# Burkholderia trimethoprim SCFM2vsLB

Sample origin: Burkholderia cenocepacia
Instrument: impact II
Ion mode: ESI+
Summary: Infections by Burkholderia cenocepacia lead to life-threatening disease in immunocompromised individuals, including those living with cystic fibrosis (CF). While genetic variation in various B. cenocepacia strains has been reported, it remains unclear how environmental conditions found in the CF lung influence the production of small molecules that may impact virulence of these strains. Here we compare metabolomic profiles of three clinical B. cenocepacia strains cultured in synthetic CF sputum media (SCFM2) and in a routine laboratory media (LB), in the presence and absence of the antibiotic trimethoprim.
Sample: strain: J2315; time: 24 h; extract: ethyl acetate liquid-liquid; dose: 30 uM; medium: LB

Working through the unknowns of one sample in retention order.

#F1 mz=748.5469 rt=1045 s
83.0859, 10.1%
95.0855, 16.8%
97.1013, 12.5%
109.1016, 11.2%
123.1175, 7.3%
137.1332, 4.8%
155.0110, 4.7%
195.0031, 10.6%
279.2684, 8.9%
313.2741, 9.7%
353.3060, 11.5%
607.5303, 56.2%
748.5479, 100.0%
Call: Ion formula probably C40H79NO9P+.
Peaks: m/z 83.0859 C6H11+ | m/z 95.0855 C7H11+ | m/z 97.1013 C7H13+ | m/z 109.1016 C8H13+ | m/z 123.1175 C9H15+ | m/z 137.1332 C10H17+ | m/z 155.0110 C3H8O5P+ | m/z 279.2684 C19H35O+ | m/z 313.2741 C19H37O3+ | m/z 353.3060 C22H41O3+ | m/z 607.5303 C38H71O5+ | m/z 748.5479 precursor

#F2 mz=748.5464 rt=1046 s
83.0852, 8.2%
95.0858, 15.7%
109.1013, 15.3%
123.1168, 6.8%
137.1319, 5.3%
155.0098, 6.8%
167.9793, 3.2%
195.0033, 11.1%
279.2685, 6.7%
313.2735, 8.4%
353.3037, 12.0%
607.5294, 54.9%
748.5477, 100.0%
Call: Ion formula probably C40H79NO9P+.
Peaks: m/z 83.0852 C6H11+ | m/z 95.0858 C7H11+ | m/z 109.1013 C8H13+ | m/z 123.1168 C9H15+ | m/z 137.1319 C10H17+ | m/z 279.2685 C19H35O+ | m/z 313.2735 C19H37O3+ | m/z 607.5294 C38H71O5+ | m/z 748.5477 precursor

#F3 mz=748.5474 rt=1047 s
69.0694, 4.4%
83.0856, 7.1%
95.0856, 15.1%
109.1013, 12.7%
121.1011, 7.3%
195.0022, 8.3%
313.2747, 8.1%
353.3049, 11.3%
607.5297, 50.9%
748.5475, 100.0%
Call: Ion formula probably C40H79NO9P+.
Peaks: m/z 69.0694 C5H9+ | m/z 83.0856 C6H11+ | m/z 95.0856 C7H11+ | m/z 109.1013 C8H13+ | m/z 121.1011 C9H13+ | m/z 313.2747 C19H37O3+ | m/z 353.3049 C22H41O3+ | m/z 607.5297 C38H71O5+ | m/z 748.5475 precursor

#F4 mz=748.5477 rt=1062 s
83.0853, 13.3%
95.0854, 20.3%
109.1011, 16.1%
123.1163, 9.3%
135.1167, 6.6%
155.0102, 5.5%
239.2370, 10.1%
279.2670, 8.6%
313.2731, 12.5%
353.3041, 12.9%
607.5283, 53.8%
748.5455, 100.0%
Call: Precursor loses C2H8NO4P to 607.5283. Small ions: 135.1167 C10H15+, 109.1011 C8H13+, 95.0854 C7H11+, 83.0853 C6H11+.

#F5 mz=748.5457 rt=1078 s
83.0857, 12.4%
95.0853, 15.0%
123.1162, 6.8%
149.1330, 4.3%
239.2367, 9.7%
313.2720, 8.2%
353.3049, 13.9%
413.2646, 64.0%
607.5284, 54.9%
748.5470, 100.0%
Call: Precursor loses C2H8NO4P to 607.5284. Small ions: 149.1330 C11H17+, 95.0853 C7H11+, 83.0857 C6H11+.

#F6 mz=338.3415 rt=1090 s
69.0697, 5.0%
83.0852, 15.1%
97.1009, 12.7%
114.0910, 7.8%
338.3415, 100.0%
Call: Ion C22H44NO+, likely [M+H]+ of C22H43NO; structure open.
Peaks: m/z 69.0697 C5H9+ | m/z 83.0852 C6H11+ | m/z 97.1009 C7H13+ | m/z 114.0910 C6H12NO+ | m/z 338.3415 precursor

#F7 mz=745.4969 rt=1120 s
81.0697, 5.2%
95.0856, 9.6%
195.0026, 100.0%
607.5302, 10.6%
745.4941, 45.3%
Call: Ion C38H75NaO10P+, likely [M+Na]+ of C38H75O10P; structure open.
Peaks: m/z 81.0697 C6H9+ | m/z 95.0856 C7H11+ | m/z 195.0026 C3H9NaO6P+ | m/z 607.5302 C36H72NaO5+ | m/z 745.4941 precursor

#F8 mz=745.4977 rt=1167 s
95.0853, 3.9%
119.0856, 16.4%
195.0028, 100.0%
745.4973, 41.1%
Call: Ion C38H75NaO10P+, likely [M+Na]+ of C38H75O10P; structure open. Likely class: Glycerophospholipids.
Peaks: m/z 119.0856 C9H11+ | m/z 195.0028 C3H9NaO6P+ | m/z 745.4973 precursor

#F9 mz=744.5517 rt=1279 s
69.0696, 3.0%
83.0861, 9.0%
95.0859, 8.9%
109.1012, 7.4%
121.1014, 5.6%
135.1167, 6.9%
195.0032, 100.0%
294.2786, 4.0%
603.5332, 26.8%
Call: Precursor loses C2H8NO4P to 603.5332. Small ions: 135.1167 C10H15+, 121.1014 C9H13+, 109.1012 C8H13+, 95.0859 C7H11+, 83.0861 C6H11+.

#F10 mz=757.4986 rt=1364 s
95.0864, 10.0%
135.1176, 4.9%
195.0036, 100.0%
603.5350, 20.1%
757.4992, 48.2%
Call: Ion C39H75NaO10P+, likely [M+Na]+ of C39H75O10P; structure open. Likely class: Glycerophospholipids.
Peaks: m/z 95.0864 C7H11+ | m/z 135.1176 C10H15+ | m/z 195.0036 C3H9NaO6P+ | m/z 603.5350 C37H72NaO4+ | m/z 757.4992 precursor
